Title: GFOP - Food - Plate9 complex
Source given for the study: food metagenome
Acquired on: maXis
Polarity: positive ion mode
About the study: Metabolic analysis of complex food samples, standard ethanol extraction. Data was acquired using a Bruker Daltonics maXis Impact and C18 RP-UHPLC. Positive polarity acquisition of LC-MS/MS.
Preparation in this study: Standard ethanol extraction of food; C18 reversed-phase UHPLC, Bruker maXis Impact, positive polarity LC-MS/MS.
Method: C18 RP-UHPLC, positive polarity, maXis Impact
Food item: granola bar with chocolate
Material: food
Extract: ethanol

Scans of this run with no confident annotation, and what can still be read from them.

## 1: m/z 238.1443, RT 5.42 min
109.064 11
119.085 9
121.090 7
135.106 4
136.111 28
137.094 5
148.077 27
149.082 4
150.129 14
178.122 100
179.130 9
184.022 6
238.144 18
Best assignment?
C13H20NO3+; most likely C13H19NO3 as [M+H]+. No structure assigned. (p = 0.89).
Peaks: 109.064: C7H9O+ | 119.085: C9H11+ | 136.111: C9H14N+ | 178.122: C11H16NO+ loss of C2H4O2 | 238.144: C13H20NO3+ (precursor)

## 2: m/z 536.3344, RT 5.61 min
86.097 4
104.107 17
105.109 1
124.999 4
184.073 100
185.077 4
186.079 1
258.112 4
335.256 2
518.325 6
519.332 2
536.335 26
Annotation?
A weak lead: LPC 18:2;O, C26H50NO8P, [M+H]+. (p = 0.93).
Peaks: 104.107: C5H14NO+ | 124.999: C2H6O4P+ | 184.073: C5H15NO4P+ | 518.325: C26H49NO7P+ loss of H2O | 536.335: C26H51NO8P+ (precursor)

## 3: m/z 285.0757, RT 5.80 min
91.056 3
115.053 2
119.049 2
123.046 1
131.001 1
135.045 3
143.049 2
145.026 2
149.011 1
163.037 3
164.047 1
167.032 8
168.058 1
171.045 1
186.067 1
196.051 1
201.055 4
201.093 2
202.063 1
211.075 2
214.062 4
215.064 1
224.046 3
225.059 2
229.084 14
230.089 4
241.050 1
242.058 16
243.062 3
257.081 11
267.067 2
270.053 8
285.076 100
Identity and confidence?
Precursor loses CO to 257.081, C2H2O3 to 211.075. Low-mass fragments fit 115.053 C9H7+.

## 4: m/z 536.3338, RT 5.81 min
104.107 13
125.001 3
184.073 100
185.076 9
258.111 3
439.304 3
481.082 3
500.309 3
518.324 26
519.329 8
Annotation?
C26H51NO8P+; most likely C26H50NO8P as [M+H]+. No structure assigned. Likely class: Glycerophospholipids. (p = 0.80).
Peaks: 104.107: C5H14NO+ | 184.073: C5H15NO4P+ | 518.324: C26H49NO7P+ loss of H2O

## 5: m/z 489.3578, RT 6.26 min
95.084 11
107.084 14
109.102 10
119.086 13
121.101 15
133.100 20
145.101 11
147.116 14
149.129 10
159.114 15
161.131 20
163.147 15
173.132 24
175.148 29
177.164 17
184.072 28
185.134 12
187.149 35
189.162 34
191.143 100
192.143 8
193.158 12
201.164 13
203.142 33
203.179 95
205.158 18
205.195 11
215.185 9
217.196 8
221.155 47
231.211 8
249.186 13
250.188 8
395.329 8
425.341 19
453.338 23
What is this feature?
[M+H]+ of C30H48O5; a weak lead is bayogenin, CC1(C)CCC2(C(=O)O)CCC3(C)C(=CCC4C5(C)CC(O)C(O)C(C)(CO)C5CCC43C)C2C1 or something close to it. (p = 0.59).
Structure candidates for C30H48O5 [M+H]+, most likely first: bayogenin, CC1(C)CCC2(C(=O)O)CCC3(C)C(=CCC4C5(C)CC(O)C(O)C(C)(CO)C5CCC43C)C2C1: 33% | Asiatic Acid, CC1CCC2(C(=O)O)CCC3(C)C(=CCC4C5(C)CC(O)C(O)C(C)(CO)C5CCC43C)C2C1C: 21% | CC1CCC2(C(=O)O)CCC3(C)C(=CCC4C5(CO)CC(O)C(O)C(C)(C)C5CCC43C)C2C1C: 3% | not listed: 43%
Peaks: 109.102: C8H13+ | 119.086: C9H11+ | 121.101: C9H13+ | 145.101: C11H13+ | 147.116: C11H15+ | 173.132: C13H17+ | 175.148: C13H19+ | 177.164: C13H21+ | 184.072: C9H12O4+• | 191.143: C13H19O+ | 193.158: C13H21O+ | 201.164: C15H21+ | 203.142: C14H19O+ | 203.179: C15H23+ | 205.158: C14H21O+ | 205.195: C15H25+ | 395.329: C28H43O+ loss of C2H6O4 | 425.341: C29H45O2+ loss of CH2O2 + H2O

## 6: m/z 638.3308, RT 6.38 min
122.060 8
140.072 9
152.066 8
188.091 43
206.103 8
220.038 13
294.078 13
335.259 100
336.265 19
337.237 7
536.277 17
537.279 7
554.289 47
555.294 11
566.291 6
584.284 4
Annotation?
[M+H]+ of C29H52NO12P; a weak lead is Hexosyl LPE 18:3, CCC=CCC=CCC=CCCCCCCCC(=O)OC(CO)COP(=O)(O)OCCNC1OC(CO)C(O)C(O)C1O or something close to it. Likely class: Glycerophospholipids. (p = 0.57).
Structure candidates for C29H52NO12P [M+H]+, most likely first: Hexosyl LPE 18:3, CCC=CCC=CCC=CCCCCCCCC(=O)OC(CO)COP(=O)(O)OCCNC1OC(CO)C(O)C(O)C1O: 19% | CCC=CCC=CCC=CCCCCCCCC(=O)OCC(O)COP(=O)(O)OCCNCC1(O)OCC(O)C(O)C1O (in silico): 7% | CCC=CCC=CCC=CCCCCCCCC(=O)OC(CO)COP(=O)(O)OCCNCC1(O)OCC(O)C(O)C1O (in silico): 4% | not listed: 70%
Peaks: 122.060: C7H8NO+ | 188.091: C8H14NO4+ | 206.103: C8H16NO5+ | 335.259: C21H35O3+ | 336.265: C17H39NO3P+ | 337.237: C20H33O4+ | 536.277: C28H43NO7P+ | 554.289: C28H45NO8P+ loss of CH8O4 | 584.284: C25H47NO12P+ loss of C4H6

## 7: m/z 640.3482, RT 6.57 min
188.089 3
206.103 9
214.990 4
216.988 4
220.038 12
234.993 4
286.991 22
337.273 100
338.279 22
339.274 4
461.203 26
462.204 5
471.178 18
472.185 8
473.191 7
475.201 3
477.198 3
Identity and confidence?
Tentative composition C29H55NO12P+. (p = 0.82).
Structure candidates for C29H54NO12P [M+H]+, most likely first: CCCCCC=CCC=CCCCCCCCC(=O)OCC(O)COP(=O)(O)OCCNCC1(O)OCC(O)C(O)C1O: 8% | CCCCCC=CCC=CCCCCCCCC(=O)OC(CO)COP(=O)(O)OCCNCC1(O)OCC(O)C(O)C1O: 7% | Hexosyl LPE 18:2, CCCCCC=CCC=CCCCCCCCC(=O)OC(CO)COP(=O)(O)OCCNC1OC(CO)C(O)C(O)C1O: 4% | not listed: 81%
Peaks: 216.988: C7H6O6P+ | 337.273: C21H37O3+

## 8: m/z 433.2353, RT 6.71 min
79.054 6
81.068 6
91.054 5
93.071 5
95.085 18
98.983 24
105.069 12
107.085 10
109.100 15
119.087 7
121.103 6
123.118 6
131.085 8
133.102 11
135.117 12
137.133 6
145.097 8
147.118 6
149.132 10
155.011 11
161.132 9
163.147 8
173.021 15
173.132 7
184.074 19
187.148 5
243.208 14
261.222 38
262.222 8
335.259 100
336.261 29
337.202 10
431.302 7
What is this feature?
C21H38O7P+; most likely C21H37O7P as [M+H]+. No structure assigned. Likely class: Glycerophospholipids. (p = 0.88).
Peaks: 79.054: C6H7+ | 91.054: C7H7+ | 95.085: C7H11+ | 98.983: H4O4P+ | 107.085: C8H11+ | 131.085: C10H11+ | 135.117: C10H15+ | 149.132: C11H17+ | 155.011: C3H8O5P+ | 161.132: C12H17+ | 173.021: C3H10O6P+ | 173.132: C13H17+ | 187.148: C14H19+ | 261.222: C18H29O+ | 335.259: C21H35O3+ loss of H3PO4

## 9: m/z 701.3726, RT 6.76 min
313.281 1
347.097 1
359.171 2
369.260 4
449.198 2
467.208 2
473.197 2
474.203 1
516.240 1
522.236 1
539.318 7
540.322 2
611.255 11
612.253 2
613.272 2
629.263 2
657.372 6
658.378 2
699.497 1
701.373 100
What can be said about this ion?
Precursor loses C6H10O5 to 539.318.

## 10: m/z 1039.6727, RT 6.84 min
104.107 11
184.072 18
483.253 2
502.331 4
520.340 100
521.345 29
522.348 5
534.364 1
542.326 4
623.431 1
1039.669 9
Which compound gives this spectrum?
Tentative composition C52H101N2O14P2+. Some main peaks are unassigned, so the spectrum may be mixed.

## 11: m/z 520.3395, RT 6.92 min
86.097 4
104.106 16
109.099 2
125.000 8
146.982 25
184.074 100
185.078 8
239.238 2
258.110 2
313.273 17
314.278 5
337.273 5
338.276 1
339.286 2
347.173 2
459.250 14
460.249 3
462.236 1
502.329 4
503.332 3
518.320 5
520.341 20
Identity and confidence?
A weak lead: LPC 18:2, C26H50NO7P, [M+H]+. (p = 0.54).
Peaks: 86.097: C5H12N+ | 104.106: C5H14NO+ | 125.000: C2H6O4P+ | 184.074: C5H15NO4P+ | 313.273: C19H37O3+ | 337.273: C21H37O3+ | 520.341: C26H51NO7P+ (precursor)

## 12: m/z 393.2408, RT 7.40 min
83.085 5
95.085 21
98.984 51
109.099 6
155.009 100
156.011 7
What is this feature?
Tentative composition C19H38O6P+. The call may need more than this one scan.

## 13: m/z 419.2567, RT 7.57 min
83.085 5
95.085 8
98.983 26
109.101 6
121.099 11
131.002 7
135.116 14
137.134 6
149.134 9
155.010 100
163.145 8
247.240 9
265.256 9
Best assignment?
Composition C21H40O6P+; not identified further. Likely class: Glycerophospholipids. (p = 0.95).
Peaks: 83.085: C6H11+ | 95.085: C7H11+ | 109.101: C8H13+ | 135.116: C10H15+ | 155.010: C3H8O5P+ | 247.240: C18H31+

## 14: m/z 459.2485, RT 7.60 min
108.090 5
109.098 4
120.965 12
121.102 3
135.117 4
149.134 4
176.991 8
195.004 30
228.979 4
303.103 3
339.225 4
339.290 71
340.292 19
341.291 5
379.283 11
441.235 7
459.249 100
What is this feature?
Composition C21H41NaO7P+; not identified further.

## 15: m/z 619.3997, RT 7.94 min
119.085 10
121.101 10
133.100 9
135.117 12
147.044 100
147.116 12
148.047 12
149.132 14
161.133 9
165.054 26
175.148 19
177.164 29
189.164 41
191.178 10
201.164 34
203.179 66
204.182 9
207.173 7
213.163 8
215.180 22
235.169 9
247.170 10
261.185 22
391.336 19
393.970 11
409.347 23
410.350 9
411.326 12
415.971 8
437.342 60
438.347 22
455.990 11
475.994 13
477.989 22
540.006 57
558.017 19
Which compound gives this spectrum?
[M+H]+ of C39H54O6; a weak lead is 3-O-cis-Coumaroylmaslinic acid, CC1(C)CCC2(C(=O)O)CCC3(C)C(=CCC4C5(C)CC(O)C(OC(=O)C=Cc6ccc(O)cc6)C(C)(C)C5CCC43C)C2C1 or something close to it. (p = 0.52).
Structure candidates for C39H54O6 [M+H]+, most likely first: 3-O-cis-Coumaroylmaslinic acid, CC1(C)CCC2(C(=O)O)CCC3(C)C(=CCC4C5(C)CC(O)C(OC(=O)C=Cc6ccc(O)cc6)C(C)(C)C5CCC43C)C2C1: 30% | CC1CCC2(C(=O)O)CCC3(C)C(=CCC4C5(C)CC(O)C(OC(=O)C=Cc6ccc(O)cc6)C(C)(C)C5CCC43C)C2C1C: 9% | coumaroylhederagenin, CC1(C)CCC2(C(=O)O)CCC3(C)C(=CCC4C5(C)CCC(O)C(C)(COC(=O)C=Cc6ccc(O)cc6)C5CCC43C)C2C1: 6% | 3-O-E-p-coumaroyl alphitolic acid, C=C(C)C1CCC2(C(=O)O)CCC3(C)C(CCC4C5(C)CC(O)C(OC(=O)C=Cc6ccc(O)cc6)C(C)(C)C5CCC43C)C12: 5% | not listed: 50%
Peaks: 119.085: C9H11+ | 121.101: C9H13+ | 133.100: C10H13+ | 135.117: C10H15+ | 147.044: C9H7O2+ | 147.116: C11H15+ | 149.132: C11H17+ | 161.133: C12H17+ | 165.054: C9H9O3+ | 175.148: C13H19+ | 177.164: C13H21+ | 189.164: C14H21+ | 191.178: C14H23+ | 201.164: C15H21+ | 203.179: C15H23+ | 213.163: C16H21+ | 215.180: C16H23+ | 235.169: C15H23O2+ | 247.170: C16H23O2+ | 261.185: C17H25O2+ | 391.336: C29H43+ | 409.347: C29H45O+ | 411.326: C28H43O2+ | 437.342: C30H45O2+

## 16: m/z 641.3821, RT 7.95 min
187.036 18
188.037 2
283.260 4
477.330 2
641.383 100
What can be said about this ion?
Tentative composition C39H54NaO6+. (p = 0.75).
Peaks: 187.036: C9H8NaO3+ | 641.383: C39H54NaO6+ (precursor)
